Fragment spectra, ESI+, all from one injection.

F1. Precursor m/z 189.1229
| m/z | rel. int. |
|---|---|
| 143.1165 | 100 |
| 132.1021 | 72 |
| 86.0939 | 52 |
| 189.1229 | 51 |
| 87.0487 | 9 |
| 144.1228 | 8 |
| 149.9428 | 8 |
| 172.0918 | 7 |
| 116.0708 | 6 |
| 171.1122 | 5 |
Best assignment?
Tentatively Gly-Leu, CC(C)CC(NC(=O)CN)C(=O)O or a related isomer (C8H16N2O3, [M+H]+). A better scan would help confirm this. (p = 0.66). tR 0.9 min.
Fragment ions: m/z 189.1229 C8H17N2O3+ (precursor); m/z 171.1122 C8H15N2O2+ loss of H2O; m/z 143.1165 C7H15N2O+ loss of CH2O2; m/z 132.1021 C6H14NO2+ loss of C2H3NO; m/z 116.0708 C5H10NO2+ loss of C3H7NO
Candidates for C8H16N2O3 [M+H]+, with the chance of each: Gly-Leu, CC(C)CC(NC(=O)CN)C(=O)O, p=66%; Gly-Ile, CCC(C)C(NC(=O)CN)C(=O)O, p=3%; not listed, p=31%

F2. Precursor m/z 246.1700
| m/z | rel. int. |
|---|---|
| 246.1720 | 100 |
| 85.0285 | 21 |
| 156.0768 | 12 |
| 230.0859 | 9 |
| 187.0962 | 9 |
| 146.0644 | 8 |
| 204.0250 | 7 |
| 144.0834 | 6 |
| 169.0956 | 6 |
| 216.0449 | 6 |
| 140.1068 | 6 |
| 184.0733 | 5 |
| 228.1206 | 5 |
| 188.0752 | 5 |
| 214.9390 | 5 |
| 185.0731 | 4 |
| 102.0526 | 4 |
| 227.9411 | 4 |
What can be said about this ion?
Mass differences fit C3H9N to 187.0962. Fragments with one fitting formula: 140.1068 C8H14NO+, 85.0285 C4H5O2+. tR 2.0 min.

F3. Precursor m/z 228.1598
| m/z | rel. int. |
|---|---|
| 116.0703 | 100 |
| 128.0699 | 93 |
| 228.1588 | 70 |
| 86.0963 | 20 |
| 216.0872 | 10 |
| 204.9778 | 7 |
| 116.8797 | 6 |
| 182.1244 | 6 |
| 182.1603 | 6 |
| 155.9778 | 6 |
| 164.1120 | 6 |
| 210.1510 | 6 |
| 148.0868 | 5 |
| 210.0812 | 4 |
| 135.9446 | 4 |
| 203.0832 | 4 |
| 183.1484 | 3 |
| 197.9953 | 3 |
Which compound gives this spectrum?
Composition C12H22NO3+; not identified further. A better scan would help confirm this. (p = 0.97). tR 2.0 min.
Fragment ions: m/z 228.1588 C12H22NO3+ (precursor); m/z 128.0699 C6H10NO2+; m/z 116.0703 C5H10NO2+; m/z 86.0963 C5H12N+

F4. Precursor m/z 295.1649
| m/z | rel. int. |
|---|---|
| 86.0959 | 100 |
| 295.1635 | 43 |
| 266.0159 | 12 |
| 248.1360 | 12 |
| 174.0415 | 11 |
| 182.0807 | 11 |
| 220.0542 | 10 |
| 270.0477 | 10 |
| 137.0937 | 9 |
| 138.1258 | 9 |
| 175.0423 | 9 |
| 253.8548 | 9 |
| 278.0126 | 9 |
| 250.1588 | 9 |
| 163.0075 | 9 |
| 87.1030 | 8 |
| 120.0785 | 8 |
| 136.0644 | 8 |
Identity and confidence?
Ion C15H23N2O4+, likely [M+H]+ of C15H22N2O4; structure open. Class: Carboxylic acids and derivatives. (p = 0.83). tR 2.0 min.
Fragment ions: m/z 295.1635 C15H23N2O4+ (precursor); m/z 182.0807 C9H12NO3+; m/z 86.0959 C5H12N+

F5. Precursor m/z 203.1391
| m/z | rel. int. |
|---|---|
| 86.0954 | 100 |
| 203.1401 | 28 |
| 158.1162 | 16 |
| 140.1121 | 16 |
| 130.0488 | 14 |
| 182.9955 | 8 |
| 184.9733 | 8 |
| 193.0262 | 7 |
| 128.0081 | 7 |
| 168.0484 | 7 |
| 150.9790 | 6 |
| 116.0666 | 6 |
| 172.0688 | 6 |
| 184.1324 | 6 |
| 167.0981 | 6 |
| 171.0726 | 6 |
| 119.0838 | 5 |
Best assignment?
Ion formula probably C9H19N2O3+. (p = 0.85). tR 0.6 min.
Fragment ions: m/z 203.1401 C9H19N2O3+ (precursor); m/z 158.1162 C8H16NO2+ loss of CH3NO; m/z 130.0488 C5H8NO3+ loss of C4H11N; m/z 86.0954 C5H12N+
Candidates for C9H18N2O3 [M+H]+, with the chance of each: Leu-ala, CC(C)CC(N)C(=O)NC(C)C(=O)O, p=13%; Ala-Ile, CCC(C)C(NC(=O)C(C)N)C(=O)O, p=7%; not listed, p=80%

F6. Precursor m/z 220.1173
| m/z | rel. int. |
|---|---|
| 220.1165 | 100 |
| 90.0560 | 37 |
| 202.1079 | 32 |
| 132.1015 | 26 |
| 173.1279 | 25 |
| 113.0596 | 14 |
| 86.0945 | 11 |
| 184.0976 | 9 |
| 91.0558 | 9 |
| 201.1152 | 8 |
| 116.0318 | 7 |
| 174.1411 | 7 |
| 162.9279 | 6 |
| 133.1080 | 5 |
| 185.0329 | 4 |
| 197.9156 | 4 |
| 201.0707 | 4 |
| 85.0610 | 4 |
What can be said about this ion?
Composition C9H18NO5+; not identified further. A better scan would help confirm this. tR 0.8 min.

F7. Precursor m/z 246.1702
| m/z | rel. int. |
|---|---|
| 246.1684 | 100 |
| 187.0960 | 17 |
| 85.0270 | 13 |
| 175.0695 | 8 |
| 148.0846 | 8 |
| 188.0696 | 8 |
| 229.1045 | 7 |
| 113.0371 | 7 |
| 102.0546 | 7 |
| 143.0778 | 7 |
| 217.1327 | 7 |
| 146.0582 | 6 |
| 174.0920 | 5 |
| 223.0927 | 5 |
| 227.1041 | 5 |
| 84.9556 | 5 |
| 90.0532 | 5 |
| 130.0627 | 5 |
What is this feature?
Ion formula probably C12H24NO4+. tR 2.1 min.

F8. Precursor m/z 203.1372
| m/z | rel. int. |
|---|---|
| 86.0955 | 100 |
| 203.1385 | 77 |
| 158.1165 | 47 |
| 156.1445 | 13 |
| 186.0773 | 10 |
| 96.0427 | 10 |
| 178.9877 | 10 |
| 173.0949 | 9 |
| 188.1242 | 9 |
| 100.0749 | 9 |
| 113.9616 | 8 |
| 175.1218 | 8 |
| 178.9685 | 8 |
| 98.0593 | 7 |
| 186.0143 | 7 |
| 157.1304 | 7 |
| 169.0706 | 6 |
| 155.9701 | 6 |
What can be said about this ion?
Fragments with one fitting formula: 100.0749 C5H10NO+, 98.0593 C5H8NO+, 86.0955 C5H12N+. Often a marker: 86.0955 (leucine or isoleucine immonium); isomers are possible. tR 0.6 min.

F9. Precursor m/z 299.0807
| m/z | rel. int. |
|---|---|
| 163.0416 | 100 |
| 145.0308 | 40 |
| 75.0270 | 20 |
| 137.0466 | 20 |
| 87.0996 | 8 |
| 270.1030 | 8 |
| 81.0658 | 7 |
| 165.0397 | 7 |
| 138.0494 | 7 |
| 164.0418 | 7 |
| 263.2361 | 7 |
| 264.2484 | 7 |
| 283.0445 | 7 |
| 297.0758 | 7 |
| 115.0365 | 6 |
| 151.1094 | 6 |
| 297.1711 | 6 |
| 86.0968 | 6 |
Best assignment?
[M+H]+ of C11H14N4O4S; best candidate, uncertain: 5'-Methylthioinosine, CSCC1OC(n2cnc3c(=O)[nH]cnc32)C(O)C1O. (p = 0.52). tR 2.0 min.
Fragment ions: m/z 165.0397 C6H5N4O2+; m/z 163.0416 C6H11O3S+; m/z 145.0308 C6H9O2S+; m/z 137.0466 C7H7NO2+•; m/z 86.0968 C5H12N+
Candidates for C11H14N4O4S [M+H]+, with the chance of each: 5'-Methylthioinosine, CSCC1OC(n2cnc3c(=O)[nH]cnc32)C(O)C1O, p=52%; CSC1OC(Cn2cnc3c(=O)[nH]cnc32)C(O)C1O, p=6%; not listed, p=42%

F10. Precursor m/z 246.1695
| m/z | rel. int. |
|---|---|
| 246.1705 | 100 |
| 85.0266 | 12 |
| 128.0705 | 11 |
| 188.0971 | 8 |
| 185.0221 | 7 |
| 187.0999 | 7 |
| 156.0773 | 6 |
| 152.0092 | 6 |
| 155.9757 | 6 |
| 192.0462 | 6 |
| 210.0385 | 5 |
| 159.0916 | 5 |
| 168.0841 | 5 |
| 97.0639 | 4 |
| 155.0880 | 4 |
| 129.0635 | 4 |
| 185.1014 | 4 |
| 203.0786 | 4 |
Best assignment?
Composition C12H24NO4+; not identified further. A better scan would help confirm this. tR 2.1 min.

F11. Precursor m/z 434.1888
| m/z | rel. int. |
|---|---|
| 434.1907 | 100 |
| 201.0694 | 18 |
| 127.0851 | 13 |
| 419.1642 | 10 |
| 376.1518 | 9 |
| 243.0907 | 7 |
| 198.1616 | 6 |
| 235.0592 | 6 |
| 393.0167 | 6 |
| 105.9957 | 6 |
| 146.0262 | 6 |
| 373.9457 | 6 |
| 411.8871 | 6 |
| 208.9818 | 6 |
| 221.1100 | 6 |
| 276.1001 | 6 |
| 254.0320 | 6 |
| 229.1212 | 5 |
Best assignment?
No annotation. tR 0.6 min.

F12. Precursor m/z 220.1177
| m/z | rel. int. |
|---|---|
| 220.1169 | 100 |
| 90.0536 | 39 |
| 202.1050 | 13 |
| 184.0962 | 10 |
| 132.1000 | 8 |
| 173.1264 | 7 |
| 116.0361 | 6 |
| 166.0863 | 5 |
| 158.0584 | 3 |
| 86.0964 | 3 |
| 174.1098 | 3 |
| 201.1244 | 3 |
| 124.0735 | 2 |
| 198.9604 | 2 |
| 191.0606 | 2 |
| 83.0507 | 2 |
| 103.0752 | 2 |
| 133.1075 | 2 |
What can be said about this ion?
Composition C9H18NO5+; not identified further. A better scan would help confirm this. tR 0.9 min.

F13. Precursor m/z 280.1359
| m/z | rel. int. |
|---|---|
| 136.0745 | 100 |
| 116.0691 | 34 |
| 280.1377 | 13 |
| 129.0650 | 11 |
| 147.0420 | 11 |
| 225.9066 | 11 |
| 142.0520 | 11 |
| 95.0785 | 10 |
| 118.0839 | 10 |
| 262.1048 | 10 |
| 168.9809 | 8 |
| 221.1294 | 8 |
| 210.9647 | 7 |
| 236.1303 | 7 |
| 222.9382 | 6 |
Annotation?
Ion formula probably C15H22NO2S+. A better scan would help confirm this. (p = 0.73). tR 1.3 min.
Fragment ions: m/z 280.1377 C15H22NO2S+ (precursor); m/z 136.0745 C8H10NO+

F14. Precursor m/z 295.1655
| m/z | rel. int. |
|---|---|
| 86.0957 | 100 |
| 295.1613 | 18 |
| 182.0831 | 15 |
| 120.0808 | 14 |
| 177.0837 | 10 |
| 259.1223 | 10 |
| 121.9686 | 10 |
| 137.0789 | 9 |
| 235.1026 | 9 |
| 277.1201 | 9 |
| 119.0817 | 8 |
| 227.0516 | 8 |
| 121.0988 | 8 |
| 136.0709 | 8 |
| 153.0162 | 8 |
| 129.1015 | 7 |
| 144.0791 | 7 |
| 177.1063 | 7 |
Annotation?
Tentatively H-Leu-Tyr-OH, CC(C)CC(N)C(=O)NC(Cc1ccc(O)cc1)C(=O)O or a related isomer (C15H22N2O4, [M+H]+). (p = 0.58). tR 1.9 min.
Fragment ions: m/z 295.1613 C15H23N2O4+ (precursor); m/z 182.0831 C12H10N2+•; m/z 129.1015 C6H13N2O+; m/z 120.0808 C8H10N+; m/z 119.0817 C4H11N2O2+; m/z 86.0957 C5H12N+
Candidates for C15H22N2O4 [M+H]+, with the chance of each: H-Leu-Tyr-OH, CC(C)CC(N)C(=O)NC(Cc1ccc(O)cc1)C(=O)O, p=22%; Ile-Tyr, CCC(C)C(N)C(=O)NC(Cc1ccc(O)cc1)C(=O)O, p=7%; not listed, p=71%

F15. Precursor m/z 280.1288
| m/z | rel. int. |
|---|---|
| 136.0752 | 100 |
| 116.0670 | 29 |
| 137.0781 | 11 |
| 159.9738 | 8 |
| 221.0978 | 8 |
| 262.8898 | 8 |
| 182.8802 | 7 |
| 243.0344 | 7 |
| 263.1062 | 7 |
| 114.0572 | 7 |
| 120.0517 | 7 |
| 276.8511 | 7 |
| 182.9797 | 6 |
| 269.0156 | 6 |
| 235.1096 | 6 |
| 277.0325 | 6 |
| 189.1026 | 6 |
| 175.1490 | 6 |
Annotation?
Ion formula probably C13H18N3O4+. (p = 0.80). tR 1.4 min.
Fragment ions: m/z 136.0752 C8H10NO+

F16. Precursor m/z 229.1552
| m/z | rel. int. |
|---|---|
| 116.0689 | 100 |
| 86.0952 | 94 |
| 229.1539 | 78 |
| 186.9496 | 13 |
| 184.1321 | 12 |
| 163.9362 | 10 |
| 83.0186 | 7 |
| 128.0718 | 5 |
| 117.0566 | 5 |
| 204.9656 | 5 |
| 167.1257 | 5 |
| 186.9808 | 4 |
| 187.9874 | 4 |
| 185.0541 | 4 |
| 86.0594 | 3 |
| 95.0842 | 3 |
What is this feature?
Composition C11H21N2O3+; not identified further. A better scan would help confirm this. tR 1.7 min.

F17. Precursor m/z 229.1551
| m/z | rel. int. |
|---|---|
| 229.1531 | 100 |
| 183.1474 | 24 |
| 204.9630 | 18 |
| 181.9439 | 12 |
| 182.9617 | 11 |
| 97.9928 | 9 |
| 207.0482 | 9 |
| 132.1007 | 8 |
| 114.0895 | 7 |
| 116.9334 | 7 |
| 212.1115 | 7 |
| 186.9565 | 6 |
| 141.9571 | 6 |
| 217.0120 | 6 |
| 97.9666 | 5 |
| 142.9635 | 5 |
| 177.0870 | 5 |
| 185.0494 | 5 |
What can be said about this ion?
Ion formula probably C11H21N2O3+. A better scan would help confirm this. tR 1.0 min.

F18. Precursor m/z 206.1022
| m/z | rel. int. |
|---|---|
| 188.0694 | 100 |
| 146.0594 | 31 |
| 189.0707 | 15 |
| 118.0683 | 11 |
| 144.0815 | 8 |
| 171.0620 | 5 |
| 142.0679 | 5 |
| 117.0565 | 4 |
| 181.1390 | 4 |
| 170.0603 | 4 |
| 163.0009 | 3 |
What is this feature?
Ion formula probably C8H16NO5+. The call may need more than this one scan. tR 1.5 min.

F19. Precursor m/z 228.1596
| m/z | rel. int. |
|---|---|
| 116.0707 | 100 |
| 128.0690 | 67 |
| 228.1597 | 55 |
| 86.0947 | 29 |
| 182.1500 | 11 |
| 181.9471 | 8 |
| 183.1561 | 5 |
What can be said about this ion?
Composition C12H22NO3+; not identified further. A better scan would help confirm this. tR 2.0 min.

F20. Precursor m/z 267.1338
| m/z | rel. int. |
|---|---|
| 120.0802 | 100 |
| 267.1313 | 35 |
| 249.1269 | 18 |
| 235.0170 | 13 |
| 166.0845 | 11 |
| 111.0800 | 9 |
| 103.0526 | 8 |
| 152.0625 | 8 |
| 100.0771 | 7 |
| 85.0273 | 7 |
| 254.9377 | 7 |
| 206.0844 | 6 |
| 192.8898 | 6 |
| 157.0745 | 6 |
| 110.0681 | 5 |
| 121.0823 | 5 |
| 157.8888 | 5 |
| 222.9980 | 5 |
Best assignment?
Ion C13H19N2O4+, likely [M+H]+ of C13H18N2O4; structure open. Class: Carboxylic acids and derivatives. (p = 0.79). tR 0.7 min.
Fragment ions: m/z 267.1313 C13H19N2O4+ (precursor); m/z 157.0745 C10H9N2+; m/z 120.0802 C8H10N+; m/z 111.0800 C7H11O+; m/z 85.0273 C4H5O2+
Candidates for C13H18N2O4 [M+H]+, with the chance of each: H-Thr-Phe-OH, CC(O)C(N)C(=O)NC(Cc1ccccc1)C(=O)O, p=5%; 2-(2-hydroxypropylcarbamoylamino)-3-phenylpropanoic acid, CC(O)CNC(=O)NC(Cc1ccccc1)C(=O)O, p=5%; NCC(O)CC(=O)NC(Cc1ccccc1)C(=O)O (in silico), p=3%; not listed, p=87%

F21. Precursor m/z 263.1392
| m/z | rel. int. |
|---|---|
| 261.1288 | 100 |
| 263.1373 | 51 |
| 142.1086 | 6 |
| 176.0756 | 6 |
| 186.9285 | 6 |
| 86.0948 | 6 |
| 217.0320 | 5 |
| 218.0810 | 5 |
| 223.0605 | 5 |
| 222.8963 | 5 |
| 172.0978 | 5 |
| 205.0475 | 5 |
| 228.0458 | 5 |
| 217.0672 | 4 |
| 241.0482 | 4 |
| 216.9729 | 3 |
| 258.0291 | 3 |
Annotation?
Ion formula probably C14H19N2O3+. This ion alone may not settle the call. tR 1.9 min.

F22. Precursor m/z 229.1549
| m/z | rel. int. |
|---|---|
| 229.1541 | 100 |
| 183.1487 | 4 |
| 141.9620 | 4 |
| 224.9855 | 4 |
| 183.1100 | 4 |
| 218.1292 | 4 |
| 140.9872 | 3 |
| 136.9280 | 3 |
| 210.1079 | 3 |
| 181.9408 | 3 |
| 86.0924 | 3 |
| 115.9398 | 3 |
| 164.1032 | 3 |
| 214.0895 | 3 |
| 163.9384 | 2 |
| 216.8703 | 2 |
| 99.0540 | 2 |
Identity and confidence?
Composition C11H21N2O3+; not identified further. A better scan would help confirm this. tR 1.0 min.

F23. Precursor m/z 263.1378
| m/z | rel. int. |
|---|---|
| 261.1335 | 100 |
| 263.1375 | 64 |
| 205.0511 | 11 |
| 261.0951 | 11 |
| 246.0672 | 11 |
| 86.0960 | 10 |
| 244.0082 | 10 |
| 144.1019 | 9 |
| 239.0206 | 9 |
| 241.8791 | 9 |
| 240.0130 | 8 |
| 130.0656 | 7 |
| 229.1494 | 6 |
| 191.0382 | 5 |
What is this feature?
Fragments with one fitting formula: 144.1019 C7H14NO2+, 86.0960 C5H12N+. tR 1.9 min.

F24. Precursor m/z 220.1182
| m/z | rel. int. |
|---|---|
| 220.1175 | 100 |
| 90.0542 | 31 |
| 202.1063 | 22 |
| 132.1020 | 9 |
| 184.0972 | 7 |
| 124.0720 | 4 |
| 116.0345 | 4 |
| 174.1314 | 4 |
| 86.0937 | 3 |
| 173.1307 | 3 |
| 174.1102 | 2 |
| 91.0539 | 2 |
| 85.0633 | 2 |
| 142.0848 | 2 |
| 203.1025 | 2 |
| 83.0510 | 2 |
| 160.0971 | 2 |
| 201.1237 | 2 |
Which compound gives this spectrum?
[M+H]+ of C9H17NO5; best candidate, uncertain: pantothenic acid, CC(C)(CO)C(O)C(=O)NCCC(=O)O. A better scan would help confirm this. (p = 0.52). tR 0.9 min.
Fragment ions: m/z 220.1175 C9H18NO5+ (precursor); m/z 202.1063 C9H16NO4+ loss of H2O; m/z 160.0971 C7H14NO3+ loss of C2H4O2; m/z 142.0848 C7H12NO2+ loss of C2H6O3; m/z 132.1020 C6H14NO2+ loss of C3H4O3; m/z 116.0345 C4H6NO3+; m/z 91.0539 C7H7+; m/z 90.0542 C3H8NO2+
Candidates for C9H17NO5 [M+H]+, with the chance of each: pantothenic acid, CC(C)(CO)C(O)C(=O)NCCC(=O)O, p=52%; 2-[(2,4-dihydroxy-3,3-dimethylbutanoyl)amino]propanoic acid, CC(NC(=O)C(O)C(C)(C)CO)C(=O)O, p=3%; not listed, p=45%

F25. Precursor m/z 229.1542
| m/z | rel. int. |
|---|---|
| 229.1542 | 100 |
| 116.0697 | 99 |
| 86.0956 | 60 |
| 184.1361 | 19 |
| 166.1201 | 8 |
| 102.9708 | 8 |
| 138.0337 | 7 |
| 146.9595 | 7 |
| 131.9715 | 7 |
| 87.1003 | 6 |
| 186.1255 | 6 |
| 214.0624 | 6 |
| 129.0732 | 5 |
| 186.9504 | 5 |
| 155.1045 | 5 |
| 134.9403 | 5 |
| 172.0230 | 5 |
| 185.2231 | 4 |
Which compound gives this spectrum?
Ion C11H21N2O3+, likely [M+H]+ of C11H20N2O3; structure open. Class: Carboxylic acids and derivatives. (p = 0.77). tR 1.7 min.
Fragment ions: m/z 229.1542 C11H21N2O3+ (precursor); m/z 116.0697 C5H10NO2+; m/z 86.0956 C5H12N+
Candidates for C11H20N2O3 [M+H]+, with the chance of each: H-Ile-Pro-OH, CCC(C)C(N)C(=O)N1CCCC1C(=O)O, p=25%; Leucylproline, CC(C)CC(N)C(=O)N1CCCC1C(=O)O, p=11%; not listed, p=64%

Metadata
Organism or sample type: Homo sapiens
MS platform: maXis impact HD
Study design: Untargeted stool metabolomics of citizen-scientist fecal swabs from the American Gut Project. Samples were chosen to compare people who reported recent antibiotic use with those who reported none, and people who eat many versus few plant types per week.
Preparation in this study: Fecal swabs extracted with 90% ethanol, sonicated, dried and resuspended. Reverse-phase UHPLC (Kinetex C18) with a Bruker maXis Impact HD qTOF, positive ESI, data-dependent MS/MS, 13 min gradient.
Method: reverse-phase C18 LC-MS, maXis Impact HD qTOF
Extract: 90% ethanol-water
Material: stool (fecal swab)
Dataset: American Gut Phase 1 - Metabolomics
MassIVE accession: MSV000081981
